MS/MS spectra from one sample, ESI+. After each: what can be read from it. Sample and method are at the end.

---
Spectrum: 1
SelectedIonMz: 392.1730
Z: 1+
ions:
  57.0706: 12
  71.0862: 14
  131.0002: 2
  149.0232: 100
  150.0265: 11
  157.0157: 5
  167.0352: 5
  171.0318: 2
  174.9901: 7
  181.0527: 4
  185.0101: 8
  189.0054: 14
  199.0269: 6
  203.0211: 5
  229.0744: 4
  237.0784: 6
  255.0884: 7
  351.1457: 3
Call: Likely calcium adduct ion: CaC17H28N4O4+. A better scan would help confirm this. RT = 352 s

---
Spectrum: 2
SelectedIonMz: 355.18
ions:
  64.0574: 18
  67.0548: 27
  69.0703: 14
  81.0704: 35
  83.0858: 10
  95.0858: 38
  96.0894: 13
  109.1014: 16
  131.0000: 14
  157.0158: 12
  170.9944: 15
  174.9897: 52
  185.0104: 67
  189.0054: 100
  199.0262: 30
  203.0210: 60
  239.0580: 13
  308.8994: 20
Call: Small ions: 109.1014 C8H13+, 95.0858 C7H11+, 83.0858 C6H11+, 81.0704 C6H9+, 69.0703 C5H9+, 67.0548 C5H7+. No confident formula. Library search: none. RT = 357 s

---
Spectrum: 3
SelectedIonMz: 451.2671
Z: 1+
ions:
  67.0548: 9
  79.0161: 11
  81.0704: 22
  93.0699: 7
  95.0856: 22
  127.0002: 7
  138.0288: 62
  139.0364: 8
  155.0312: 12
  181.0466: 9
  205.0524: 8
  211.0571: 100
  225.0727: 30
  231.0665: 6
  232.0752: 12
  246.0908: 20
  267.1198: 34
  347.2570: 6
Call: Small ions: 95.0856 C7H11+, 93.0699 C7H9+, 81.0704 C6H9+, 67.0548 C5H7+. No confident formula. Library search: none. RT = 360 s

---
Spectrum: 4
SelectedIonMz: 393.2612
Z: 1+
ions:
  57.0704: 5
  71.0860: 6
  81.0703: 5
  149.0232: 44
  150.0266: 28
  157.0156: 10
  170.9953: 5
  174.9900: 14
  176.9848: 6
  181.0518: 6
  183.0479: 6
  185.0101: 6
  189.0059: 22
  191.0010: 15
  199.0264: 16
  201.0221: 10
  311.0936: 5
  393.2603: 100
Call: Small ions: 149.0232 C8H5O3+, 81.0703 C6H9+, 71.0860 C5H11+, 57.0704 C4H9+. No confident formula. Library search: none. RT = 358 s

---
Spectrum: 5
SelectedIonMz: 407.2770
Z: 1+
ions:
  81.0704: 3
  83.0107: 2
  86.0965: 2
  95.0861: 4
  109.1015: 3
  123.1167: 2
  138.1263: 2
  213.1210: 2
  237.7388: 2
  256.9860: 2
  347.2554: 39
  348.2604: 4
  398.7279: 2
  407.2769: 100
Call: Small ions: 109.1015 C8H13+, 95.0861 C7H11+, 86.0965 C5H12N+, 81.0704 C6H9+. No confident formula. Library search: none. RT = 362 s

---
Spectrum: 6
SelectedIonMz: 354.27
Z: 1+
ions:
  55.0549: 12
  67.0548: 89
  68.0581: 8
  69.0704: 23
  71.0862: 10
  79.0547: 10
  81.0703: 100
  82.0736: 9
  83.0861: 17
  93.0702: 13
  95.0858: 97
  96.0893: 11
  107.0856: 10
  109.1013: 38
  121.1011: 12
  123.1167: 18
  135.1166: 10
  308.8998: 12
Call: Small ions: 109.1013 C8H13+, 107.0856 C8H11+, 95.0858 C7H11+, 93.0702 C7H9+, 83.0861 C6H11+, 81.0703 C6H9+, 79.0547 C6H7+, 71.0862 C5H11+, 69.0704 C5H9+, 67.0548 C5H7+. No confident formula. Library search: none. RT = 355 s

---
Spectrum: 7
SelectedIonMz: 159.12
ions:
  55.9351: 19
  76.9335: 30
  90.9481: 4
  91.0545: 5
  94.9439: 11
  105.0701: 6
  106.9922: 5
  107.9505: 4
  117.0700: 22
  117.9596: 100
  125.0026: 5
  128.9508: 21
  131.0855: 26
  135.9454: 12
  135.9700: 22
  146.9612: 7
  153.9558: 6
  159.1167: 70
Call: No confident formula. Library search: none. RT = 349 s

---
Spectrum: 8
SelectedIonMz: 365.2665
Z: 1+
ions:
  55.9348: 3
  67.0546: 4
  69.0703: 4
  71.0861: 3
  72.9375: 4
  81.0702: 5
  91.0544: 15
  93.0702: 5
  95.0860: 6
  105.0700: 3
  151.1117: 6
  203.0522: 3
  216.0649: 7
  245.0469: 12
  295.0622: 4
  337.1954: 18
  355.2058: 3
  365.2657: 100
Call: Small ions: 151.1117 C10H15O+, 105.0700 C8H9+, 95.0860 C7H11+, 93.0702 C7H9+, 91.0544 C7H7+, 81.0702 C6H9+, 71.0861 C5H11+, 69.0703 C5H9+, 67.0546 C5H7+. No confident formula. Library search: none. RT = 350 s

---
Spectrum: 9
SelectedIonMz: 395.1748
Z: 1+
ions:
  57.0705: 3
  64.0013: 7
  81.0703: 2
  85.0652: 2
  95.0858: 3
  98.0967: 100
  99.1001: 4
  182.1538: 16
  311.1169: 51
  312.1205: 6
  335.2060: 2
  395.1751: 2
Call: Small ions: 98.0967 C6H12N+. No confident formula. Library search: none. RT = 350 s

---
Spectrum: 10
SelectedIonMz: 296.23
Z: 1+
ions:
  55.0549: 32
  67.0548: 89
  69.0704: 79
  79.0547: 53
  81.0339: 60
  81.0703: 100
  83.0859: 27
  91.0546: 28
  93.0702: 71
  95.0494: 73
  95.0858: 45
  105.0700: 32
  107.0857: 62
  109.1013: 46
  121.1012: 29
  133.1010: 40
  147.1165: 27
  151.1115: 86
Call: Tentatively the lipid FA 18:3;O (C18H30O3, [M+H]+). What was isolated is the M+1 isotope of that ion. RT = 359 s

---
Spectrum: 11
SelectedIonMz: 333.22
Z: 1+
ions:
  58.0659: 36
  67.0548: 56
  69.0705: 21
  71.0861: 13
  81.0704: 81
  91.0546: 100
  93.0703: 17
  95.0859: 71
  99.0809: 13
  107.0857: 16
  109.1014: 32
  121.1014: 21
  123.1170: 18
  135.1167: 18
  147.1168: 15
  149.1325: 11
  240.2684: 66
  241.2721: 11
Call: Small ions: 149.1325 C11H17+, 147.1168 C11H15+, 109.1014 C8H13+, 107.0857 C8H11+, 99.0809 C6H11O+, 95.0859 C7H11+, 93.0703 C7H9+, 91.0546 C7H7+, 81.0704 C6H9+, 71.0861 C5H11+, 69.0705 C5H9+, 67.0548 C5H7+. No confident formula. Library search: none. RT = 361 s

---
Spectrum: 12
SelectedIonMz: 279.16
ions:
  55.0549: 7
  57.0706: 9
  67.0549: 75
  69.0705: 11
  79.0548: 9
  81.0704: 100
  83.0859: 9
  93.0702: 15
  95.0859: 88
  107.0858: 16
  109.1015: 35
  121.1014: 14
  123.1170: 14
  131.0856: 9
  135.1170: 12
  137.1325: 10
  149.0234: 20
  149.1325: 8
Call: Small ions: 149.1325 C11H17+, 137.1325 C10H17+, 131.0856 C10H11+, 109.1015 C8H13+, 107.0858 C8H11+, 95.0859 C7H11+, 93.0702 C7H9+, 83.0859 C6H11+, 81.0704 C6H9+, 79.0548 C6H7+, 69.0705 C5H9+, 67.0549 C5H7+. No confident formula. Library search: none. RT = 364 s

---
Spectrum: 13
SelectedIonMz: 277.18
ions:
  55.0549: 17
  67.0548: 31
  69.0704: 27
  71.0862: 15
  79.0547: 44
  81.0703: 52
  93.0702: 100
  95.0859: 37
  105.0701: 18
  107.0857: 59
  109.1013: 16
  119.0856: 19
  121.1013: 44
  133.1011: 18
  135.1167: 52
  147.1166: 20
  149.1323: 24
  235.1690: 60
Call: Small ions: 149.1323 C11H17+, 147.1166 C11H15+, 133.1011 C10H13+, 119.0856 C9H11+, 109.1013 C8H13+, 107.0857 C8H11+, 105.0701 C8H9+, 95.0859 C7H11+, 93.0702 C7H9+, 81.0703 C6H9+, 79.0547 C6H7+, 71.0862 C5H11+, 69.0704 C5H9+, 67.0548 C5H7+. No confident formula. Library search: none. RT = 353 s

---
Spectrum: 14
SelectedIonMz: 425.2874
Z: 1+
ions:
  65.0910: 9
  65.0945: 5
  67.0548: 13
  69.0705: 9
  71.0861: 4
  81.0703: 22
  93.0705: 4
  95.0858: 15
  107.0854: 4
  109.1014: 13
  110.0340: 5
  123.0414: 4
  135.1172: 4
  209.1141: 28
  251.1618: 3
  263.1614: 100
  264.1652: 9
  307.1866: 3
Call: Small ions: 109.1014 C8H13+, 95.0858 C7H11+, 81.0703 C6H9+, 69.0705 C5H9+, 67.0548 C5H7+. No confident formula. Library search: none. RT = 349 s

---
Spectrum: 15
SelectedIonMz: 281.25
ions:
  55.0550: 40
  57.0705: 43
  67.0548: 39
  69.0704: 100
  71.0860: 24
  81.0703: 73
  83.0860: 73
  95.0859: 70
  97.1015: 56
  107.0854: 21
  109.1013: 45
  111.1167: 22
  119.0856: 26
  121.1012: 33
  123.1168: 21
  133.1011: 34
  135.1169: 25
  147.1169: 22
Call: Small ions: 81.0703 C6H9+, 71.0860 C5H11+, 69.0704 C5H9+, 67.0548 C5H7+, 57.0705 C4H9+. No confident formula. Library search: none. RT = 356 s

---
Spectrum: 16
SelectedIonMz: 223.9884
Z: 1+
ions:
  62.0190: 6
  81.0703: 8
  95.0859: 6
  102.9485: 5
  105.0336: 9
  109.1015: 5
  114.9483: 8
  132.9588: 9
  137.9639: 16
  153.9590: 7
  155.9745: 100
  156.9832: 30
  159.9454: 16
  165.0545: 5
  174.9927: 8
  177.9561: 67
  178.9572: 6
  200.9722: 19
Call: Likely inorganic or metal-containing ion. RT = 354 s

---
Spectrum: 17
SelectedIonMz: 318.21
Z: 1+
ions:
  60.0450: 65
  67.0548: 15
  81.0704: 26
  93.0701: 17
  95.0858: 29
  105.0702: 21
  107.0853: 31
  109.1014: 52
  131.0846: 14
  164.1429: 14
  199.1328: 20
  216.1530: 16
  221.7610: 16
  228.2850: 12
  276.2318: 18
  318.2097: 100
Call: Small ions: 109.1014 C8H13+, 107.0853 C8H11+, 105.0702 C8H9+, 95.0858 C7H11+, 93.0701 C7H9+, 81.0704 C6H9+, 67.0548 C5H7+, 60.0450 C2H6NO+. No confident formula. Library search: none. RT = 351 s

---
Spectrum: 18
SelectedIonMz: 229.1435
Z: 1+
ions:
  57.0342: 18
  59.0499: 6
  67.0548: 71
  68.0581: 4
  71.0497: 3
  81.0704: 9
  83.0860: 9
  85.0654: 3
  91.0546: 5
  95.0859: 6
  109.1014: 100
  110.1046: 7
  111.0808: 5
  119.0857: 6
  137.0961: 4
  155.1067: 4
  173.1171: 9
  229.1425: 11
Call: Small ions: 109.1014 C8H13+, 95.0859 C7H11+, 83.0860 C6H11+, 81.0704 C6H9+, 67.0548 C5H7+. No confident formula. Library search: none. RT = 357 s

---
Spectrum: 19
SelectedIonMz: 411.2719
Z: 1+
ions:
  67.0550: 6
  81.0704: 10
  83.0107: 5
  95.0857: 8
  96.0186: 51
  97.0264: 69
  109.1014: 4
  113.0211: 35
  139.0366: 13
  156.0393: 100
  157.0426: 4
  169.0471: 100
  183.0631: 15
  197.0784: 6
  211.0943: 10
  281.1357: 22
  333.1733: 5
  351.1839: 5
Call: Small ions: 95.0857 C7H11+, 81.0704 C6H9+. No confident formula. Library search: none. RT = 352 s

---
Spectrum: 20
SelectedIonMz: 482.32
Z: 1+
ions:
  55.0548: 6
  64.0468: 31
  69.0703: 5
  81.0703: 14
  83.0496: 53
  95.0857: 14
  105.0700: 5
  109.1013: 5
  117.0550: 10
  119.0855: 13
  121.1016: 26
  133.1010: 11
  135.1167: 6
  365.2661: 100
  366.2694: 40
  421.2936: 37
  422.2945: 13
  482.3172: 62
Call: Small ions: 133.1010 C10H13+, 119.0855 C9H11+, 117.0550 C5H9O3+, 95.0857 C7H11+, 83.0496 C5H7O+, 81.0703 C6H9+, 55.0548 C4H7+. No confident formula. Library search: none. RT = 350 s

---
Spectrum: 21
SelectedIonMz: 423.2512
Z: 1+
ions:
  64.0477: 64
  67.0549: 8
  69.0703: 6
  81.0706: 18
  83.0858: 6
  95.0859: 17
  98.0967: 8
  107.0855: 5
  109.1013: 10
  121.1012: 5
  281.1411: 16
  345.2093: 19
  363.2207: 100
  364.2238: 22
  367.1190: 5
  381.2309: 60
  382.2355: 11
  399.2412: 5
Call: Small ions: 109.1013 C8H13+, 107.0855 C8H11+, 98.0967 C6H12N+, 95.0859 C7H11+, 83.0858 C6H11+, 81.0706 C6H9+, 69.0703 C5H9+, 67.0549 C5H7+. No confident formula. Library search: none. RT = 365 s

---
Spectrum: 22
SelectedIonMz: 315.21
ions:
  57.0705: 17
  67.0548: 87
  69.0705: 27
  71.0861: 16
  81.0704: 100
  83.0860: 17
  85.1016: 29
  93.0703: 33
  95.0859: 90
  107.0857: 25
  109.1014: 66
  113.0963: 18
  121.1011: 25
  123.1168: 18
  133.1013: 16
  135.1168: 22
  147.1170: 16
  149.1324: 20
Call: Small ions: 149.1324 C11H17+, 147.1170 C11H15+, 133.1013 C10H13+, 113.0963 C7H13O+, 109.1014 C8H13+, 107.0857 C8H11+, 95.0859 C7H11+, 93.0703 C7H9+, 85.1016 C6H13+, 83.0860 C6H11+, 81.0704 C6H9+, 71.0861 C5H11+, 69.0705 C5H9+, 67.0548 C5H7+. No confident formula. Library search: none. RT = 360 s

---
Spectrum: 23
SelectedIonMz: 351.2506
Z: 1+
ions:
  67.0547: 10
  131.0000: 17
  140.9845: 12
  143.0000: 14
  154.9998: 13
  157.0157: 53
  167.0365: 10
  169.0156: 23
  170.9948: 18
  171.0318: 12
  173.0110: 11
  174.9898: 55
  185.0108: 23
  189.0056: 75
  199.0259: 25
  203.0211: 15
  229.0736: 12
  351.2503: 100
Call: Small ions: 67.0547 C5H7+. No confident formula. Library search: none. RT = 351 s

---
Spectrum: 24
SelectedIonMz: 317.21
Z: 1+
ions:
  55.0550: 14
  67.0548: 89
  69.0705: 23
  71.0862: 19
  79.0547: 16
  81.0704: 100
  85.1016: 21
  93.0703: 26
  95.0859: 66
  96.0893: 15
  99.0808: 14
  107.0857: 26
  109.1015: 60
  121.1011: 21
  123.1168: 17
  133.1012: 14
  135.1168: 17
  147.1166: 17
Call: Small ions: 147.1166 C11H15+, 133.1012 C10H13+, 109.1015 C8H13+, 107.0857 C8H11+, 99.0808 C6H11O+, 95.0859 C7H11+, 93.0703 C7H9+, 85.1016 C6H13+, 81.0704 C6H9+, 79.0547 C6H7+, 71.0862 C5H11+, 69.0705 C5H9+, 67.0548 C5H7+. No confident formula. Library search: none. RT = 362 s

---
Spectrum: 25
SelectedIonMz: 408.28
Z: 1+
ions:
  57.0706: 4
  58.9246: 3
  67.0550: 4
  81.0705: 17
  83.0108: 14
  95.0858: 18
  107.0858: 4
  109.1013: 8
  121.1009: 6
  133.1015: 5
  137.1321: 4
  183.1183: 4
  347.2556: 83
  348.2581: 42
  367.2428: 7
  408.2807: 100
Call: Tentative composition C22H40NaO5+. What was isolated is the M+1 isotope of that ion. RT = 363 s

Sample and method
Species: Euphorbiaceae
Instrument: Q-Exactive Plus
Preparation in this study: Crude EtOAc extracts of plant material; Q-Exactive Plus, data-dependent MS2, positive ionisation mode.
Material: plant crude extract
Method: Q-Exactive Plus, ddMS2, positive mode
Setting: New Caledonia
Extract: ethyl acetate
Dataset: New Caledonian Euphorbiaceae part1
Keywords: euphorbiaceae, new-caledonia
